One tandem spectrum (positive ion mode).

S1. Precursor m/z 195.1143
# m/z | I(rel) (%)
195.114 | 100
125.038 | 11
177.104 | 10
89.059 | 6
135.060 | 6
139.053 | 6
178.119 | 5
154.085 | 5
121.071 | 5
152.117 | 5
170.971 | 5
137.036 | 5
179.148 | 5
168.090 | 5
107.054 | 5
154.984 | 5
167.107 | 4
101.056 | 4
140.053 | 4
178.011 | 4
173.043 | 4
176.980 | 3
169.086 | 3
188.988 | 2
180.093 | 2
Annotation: Losses from the precursor: H2O to 177.104. Best ion formula, uncertain: C8H20O3P+. This spectrum alone may not be enough to confirm it. Observed at 4.0 min.

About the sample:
Source given for the study: Homo sapiens
MS platform: maXis
Preparation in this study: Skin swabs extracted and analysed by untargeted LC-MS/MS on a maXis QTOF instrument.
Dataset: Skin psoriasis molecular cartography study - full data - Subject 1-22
